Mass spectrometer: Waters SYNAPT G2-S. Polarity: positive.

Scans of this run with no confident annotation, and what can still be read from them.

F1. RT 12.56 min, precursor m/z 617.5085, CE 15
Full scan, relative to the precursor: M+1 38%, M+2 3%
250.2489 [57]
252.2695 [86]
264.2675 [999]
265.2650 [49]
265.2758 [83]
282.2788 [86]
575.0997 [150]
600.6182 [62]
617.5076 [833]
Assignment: Formula candidates: C34H69N2O7+ 0.25.

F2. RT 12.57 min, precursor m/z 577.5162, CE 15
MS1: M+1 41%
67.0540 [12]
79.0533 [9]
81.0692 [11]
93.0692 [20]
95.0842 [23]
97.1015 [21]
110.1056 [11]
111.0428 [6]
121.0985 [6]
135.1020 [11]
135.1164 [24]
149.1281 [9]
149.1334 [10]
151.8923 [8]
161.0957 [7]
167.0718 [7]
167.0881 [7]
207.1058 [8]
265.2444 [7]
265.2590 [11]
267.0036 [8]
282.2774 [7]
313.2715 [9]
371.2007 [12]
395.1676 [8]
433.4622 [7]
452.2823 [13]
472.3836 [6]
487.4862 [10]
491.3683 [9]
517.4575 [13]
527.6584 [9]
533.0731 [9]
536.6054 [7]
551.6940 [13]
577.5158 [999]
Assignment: Tentative composition C37H69O4+.

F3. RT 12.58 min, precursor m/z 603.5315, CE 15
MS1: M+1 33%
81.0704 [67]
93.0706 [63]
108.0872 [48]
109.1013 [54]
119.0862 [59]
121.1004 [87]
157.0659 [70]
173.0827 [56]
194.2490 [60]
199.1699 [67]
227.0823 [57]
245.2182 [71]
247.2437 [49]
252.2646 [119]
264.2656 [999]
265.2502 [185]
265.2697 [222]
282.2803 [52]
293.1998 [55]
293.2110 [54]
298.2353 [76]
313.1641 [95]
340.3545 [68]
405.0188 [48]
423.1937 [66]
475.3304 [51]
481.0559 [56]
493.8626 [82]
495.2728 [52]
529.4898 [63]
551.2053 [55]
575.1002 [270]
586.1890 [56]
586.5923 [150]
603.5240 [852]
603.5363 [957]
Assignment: Formula candidates: C34H71N2O6+ 0.11.

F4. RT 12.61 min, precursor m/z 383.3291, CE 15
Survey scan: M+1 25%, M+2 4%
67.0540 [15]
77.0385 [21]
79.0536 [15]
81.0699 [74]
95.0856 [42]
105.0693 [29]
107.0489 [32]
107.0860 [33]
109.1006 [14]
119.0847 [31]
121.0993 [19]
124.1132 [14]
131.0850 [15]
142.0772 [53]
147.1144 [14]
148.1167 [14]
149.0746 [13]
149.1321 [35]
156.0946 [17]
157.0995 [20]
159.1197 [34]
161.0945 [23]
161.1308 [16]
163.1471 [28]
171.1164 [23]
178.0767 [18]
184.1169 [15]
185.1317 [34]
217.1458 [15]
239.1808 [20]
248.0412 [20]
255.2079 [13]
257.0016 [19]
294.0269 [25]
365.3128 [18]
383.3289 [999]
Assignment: Tentative composition C27H43O+. Confidence 0.72.
Possible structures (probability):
  CC(C)CCCC(C)C1CCC2C3=CC(=O)C45CC4CCC5(C)C3CCC21C as [M+H]+, p=0.15
  alfacalcidol, C=C1C(=CC=C2CCCC3(C)C2CCC3C(C)CCCC(C)C)CC(O)CC1O as [M+H-H2O]+, p=0.07
  3,5-cholestadien-7-one, CC(C)CCCC(C)C1CCC2C3C(=O)C=C4C=CCCC4(C)C3CCC12C as [M+H]+, p=0.06
  7-dehydrodesmosterol, CC(C)=CCCC(C)C1CCC2C3=CC=C4CC(O)CCC4(C)C3CCC21C as [M+H]+, p=0.04
  something else, p=0.68
Peak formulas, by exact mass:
  67.0540 C5H7+
  77.0385 C6H5+
  79.0536 C6H7+
  81.0699 C6H9+
  95.0856 C7H11+
  105.0693 C8H9+
  107.0489 C7H7O+
  107.0860 C8H11+
  109.1006 C8H13+
  119.0847 C9H11+
  121.0993 C9H13+
  131.0850 C10H11+
  147.1144 C11H15+
  149.1321 C11H17+
  157.0995 C12H13+
  161.0945 C11H13O+
  161.1308 C12H17+
  163.1471 C12H19+
  171.1164 C13H15+
  185.1317 C14H17+
  239.1808 C18H23+
  255.2079 C19H27+
  383.3289 C27H43O+ (precursor)

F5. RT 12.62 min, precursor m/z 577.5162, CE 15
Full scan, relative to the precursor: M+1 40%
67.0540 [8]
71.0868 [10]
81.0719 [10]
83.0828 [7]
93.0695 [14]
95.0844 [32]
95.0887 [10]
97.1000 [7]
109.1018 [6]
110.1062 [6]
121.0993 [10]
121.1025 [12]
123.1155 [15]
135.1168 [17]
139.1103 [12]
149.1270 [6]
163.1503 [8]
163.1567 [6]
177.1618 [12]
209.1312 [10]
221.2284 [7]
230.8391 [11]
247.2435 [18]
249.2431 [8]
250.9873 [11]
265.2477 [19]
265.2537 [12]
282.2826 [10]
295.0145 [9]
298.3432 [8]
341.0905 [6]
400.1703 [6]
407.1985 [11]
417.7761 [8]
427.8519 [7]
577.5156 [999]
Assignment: Tentative composition C37H69O4+. Confidence 0.81.
Peak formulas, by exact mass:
  67.0540 C5H7+
  71.0868 C5H11+
  93.0695 C7H9+
  95.0844 C7H11+
  97.1000 C7H13+
  109.1018 C8H13+
  121.0993 C9H13+
  121.1025 C9H13+
  123.1155 C9H15+
  135.1168 C10H15+
  139.1103 C9H15O+
  177.1618 C13H21+
  209.1312 C16H17+
  247.2435 C18H31+
  265.2537 C18H33O+
  577.5156 C37H69O4+ (precursor)

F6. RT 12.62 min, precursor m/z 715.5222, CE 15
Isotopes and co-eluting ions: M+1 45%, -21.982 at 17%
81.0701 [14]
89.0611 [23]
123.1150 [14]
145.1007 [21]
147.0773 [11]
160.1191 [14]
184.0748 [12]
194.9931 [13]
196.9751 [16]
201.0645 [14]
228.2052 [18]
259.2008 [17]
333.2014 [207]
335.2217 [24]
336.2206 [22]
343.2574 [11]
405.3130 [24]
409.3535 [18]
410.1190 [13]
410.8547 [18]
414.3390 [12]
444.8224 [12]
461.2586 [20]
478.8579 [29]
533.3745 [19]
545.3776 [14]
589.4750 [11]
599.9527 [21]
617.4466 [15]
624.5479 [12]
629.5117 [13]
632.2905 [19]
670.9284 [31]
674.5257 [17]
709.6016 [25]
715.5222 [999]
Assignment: Not annotated.

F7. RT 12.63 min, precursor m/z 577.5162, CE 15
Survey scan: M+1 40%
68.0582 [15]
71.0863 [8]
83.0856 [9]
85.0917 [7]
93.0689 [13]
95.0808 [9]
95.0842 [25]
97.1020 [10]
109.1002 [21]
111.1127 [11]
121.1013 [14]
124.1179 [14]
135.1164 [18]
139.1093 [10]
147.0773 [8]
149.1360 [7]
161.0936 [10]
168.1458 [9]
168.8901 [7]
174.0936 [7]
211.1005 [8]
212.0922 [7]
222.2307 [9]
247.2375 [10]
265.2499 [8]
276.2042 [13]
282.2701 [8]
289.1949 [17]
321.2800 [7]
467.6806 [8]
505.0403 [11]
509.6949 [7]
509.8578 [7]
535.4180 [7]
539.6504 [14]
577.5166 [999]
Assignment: Tentative composition C37H69O4+. This scan alone may not settle the call.

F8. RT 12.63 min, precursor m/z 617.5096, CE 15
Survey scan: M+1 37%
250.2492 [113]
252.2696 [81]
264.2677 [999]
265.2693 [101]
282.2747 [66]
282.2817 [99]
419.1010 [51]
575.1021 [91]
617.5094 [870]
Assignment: Formula candidates: C34H69N2O7+ 0.14.

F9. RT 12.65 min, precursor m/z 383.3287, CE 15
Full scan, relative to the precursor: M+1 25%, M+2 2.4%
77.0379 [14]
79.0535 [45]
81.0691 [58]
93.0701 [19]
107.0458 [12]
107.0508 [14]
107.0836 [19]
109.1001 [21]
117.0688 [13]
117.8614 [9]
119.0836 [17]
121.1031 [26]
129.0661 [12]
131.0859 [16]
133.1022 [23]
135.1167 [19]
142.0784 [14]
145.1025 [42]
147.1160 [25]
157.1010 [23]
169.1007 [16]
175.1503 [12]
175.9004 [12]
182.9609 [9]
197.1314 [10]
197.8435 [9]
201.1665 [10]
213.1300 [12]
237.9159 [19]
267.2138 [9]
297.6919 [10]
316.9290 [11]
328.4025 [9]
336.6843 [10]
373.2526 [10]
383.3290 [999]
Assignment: The ion is C27H43O+. This scan alone may not settle the call.

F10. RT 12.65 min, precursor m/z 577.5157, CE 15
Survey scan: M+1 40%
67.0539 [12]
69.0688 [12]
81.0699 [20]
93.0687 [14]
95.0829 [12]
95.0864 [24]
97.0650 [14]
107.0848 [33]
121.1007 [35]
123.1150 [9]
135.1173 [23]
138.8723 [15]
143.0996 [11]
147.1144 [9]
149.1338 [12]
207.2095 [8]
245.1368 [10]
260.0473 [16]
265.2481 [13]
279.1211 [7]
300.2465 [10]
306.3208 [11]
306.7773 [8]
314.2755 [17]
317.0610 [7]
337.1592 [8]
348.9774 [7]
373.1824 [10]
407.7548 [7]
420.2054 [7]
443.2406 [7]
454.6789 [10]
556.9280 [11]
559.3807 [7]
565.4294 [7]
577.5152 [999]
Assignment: Tentative composition C37H69O4+. This scan alone may not settle the call.

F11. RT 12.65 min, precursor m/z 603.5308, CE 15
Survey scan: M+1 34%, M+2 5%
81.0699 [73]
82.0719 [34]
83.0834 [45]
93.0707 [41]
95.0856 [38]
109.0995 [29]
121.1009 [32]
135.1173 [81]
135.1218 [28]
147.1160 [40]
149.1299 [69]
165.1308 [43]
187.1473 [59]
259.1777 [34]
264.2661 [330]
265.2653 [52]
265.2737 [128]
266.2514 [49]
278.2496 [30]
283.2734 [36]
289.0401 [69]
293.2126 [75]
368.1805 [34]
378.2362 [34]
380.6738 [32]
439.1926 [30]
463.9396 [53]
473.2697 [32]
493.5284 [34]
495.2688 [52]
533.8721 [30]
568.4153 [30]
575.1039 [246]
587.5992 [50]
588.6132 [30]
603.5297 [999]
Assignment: Tentative composition C39H71O4+. This scan alone may not settle the call.

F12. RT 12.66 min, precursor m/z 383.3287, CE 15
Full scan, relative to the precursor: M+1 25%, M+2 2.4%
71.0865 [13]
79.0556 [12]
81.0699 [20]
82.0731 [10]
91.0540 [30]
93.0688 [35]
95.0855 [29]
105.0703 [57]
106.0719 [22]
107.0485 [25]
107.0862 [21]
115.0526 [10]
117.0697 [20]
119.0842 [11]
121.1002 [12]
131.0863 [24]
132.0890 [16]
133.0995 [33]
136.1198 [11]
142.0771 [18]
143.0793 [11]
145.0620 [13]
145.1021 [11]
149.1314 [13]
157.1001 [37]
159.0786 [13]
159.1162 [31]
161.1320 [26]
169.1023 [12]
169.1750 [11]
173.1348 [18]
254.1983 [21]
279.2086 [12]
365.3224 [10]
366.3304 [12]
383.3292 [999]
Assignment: Tentative composition C27H43O+. Confidence 0.66.
Peak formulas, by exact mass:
  71.0865 C5H11+
  79.0556 C6H7+
  81.0699 C6H9+
  91.0540 C7H7+
  93.0688 C7H9+
  95.0855 C7H11+
  105.0703 C8H9+
  107.0485 C7H7O+
  107.0862 C8H11+
  115.0526 C9H7+
  117.0697 C9H9+
  119.0842 C9H11+
  121.1002 C9H13+
  131.0863 C10H11+
  133.0995 C10H13+
  145.1021 C11H13+
  149.1314 C11H17+
  157.1001 C12H13+
  159.0786 C11H11O+
  159.1162 C12H15+
  161.1320 C12H17+
  169.1023 C13H13+
  365.3224 C27H41+ (loss of H2O)
  383.3292 C27H43O+ (precursor)

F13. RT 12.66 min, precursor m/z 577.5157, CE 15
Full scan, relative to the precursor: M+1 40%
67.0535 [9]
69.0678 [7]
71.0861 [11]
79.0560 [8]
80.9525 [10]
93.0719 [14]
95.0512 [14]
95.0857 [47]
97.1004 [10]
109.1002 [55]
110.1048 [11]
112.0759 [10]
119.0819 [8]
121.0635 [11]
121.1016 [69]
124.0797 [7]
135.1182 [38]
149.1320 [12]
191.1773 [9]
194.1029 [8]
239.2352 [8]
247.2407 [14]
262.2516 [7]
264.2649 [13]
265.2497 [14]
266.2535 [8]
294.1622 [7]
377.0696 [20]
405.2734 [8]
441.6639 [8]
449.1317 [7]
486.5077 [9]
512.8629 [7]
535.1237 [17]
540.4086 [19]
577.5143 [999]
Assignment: Tentative composition C37H69O4+. Confidence 0.80.
Peak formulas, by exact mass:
  67.0535 C5H7+
  69.0678 C5H9+
  71.0861 C5H11+
  95.0857 C7H11+
  97.1004 C7H13+
  109.1002 C8H13+
  121.0635 C8H9O+
  121.1016 C9H13+
  135.1182 C10H15+
  149.1320 C11H17+
  191.1773 C14H23+
  239.2352 C16H31O+
  247.2407 C18H31+
  265.2497 C18H33O+
  577.5143 C37H69O4+ (precursor)

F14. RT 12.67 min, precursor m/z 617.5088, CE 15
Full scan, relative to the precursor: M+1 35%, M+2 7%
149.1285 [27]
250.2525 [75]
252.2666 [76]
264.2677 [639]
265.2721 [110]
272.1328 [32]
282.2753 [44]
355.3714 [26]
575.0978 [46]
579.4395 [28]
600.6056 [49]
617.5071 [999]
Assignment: Formula candidates: C34H69N2O7+ 0.10.

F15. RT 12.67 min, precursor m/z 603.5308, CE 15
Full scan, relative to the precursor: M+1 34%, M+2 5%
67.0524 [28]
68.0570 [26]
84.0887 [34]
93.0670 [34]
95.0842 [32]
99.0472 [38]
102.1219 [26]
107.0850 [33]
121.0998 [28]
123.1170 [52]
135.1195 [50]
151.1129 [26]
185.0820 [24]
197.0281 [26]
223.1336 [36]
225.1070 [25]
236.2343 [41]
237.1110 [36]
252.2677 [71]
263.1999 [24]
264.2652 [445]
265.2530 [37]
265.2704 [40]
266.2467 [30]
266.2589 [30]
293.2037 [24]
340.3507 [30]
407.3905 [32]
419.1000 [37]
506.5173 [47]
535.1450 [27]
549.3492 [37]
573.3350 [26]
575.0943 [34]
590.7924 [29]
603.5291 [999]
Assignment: Tentative composition C39H71O4+. This scan alone may not settle the call.

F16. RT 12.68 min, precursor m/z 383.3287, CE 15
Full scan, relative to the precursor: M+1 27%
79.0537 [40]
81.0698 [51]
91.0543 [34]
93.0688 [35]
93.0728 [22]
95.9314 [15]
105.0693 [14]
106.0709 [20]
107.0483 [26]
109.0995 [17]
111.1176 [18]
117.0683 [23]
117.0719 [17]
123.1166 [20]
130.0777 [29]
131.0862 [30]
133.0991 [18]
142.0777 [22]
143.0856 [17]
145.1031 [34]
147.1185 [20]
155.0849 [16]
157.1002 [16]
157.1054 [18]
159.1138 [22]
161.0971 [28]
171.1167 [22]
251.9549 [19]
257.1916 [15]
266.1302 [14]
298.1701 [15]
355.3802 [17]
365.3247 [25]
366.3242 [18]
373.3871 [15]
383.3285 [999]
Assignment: The ion is C27H43O+. Class: Steroids and steroid derivatives. This scan alone may not settle the call. Confidence 0.93.
Possible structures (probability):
  CC(C)CCCC(C)C1CCC2C3=CC=C4CC(O)C=CC4(C)C3CCC21C as [M+H]+, p=0.05
  3,5-cholestadien-7-one, CC(C)CCCC(C)C1CCC2C3C(=O)C=C4C=CCCC4(C)C3CCC12C as [M+H]+, p=0.04
  alfacalcidol, C=C1C(=CC=C2CCCC3(C)C2CCC3C(C)CCCC(C)C)CC(O)CC1O as [M+H-H2O]+, p=0.04
  something else, p=0.87
Peak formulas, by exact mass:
  79.0537 C6H7+
  81.0698 C6H9+
  91.0543 C7H7+
  93.0688 C7H9+
  105.0693 C8H9+
  107.0483 C7H7O+
  109.0995 C8H13+
  111.1176 C8H15+
  117.0683 C9H9+
  123.1166 C9H15+
  131.0862 C10H11+
  133.0991 C10H13+
  143.0856 C11H11+
  155.0849 C12H11+
  157.1002 C12H13+
  161.0971 C11H13O+
  171.1167 C13H15+
  257.1916 C18H25O+
  383.3285 C27H43O+ (precursor)
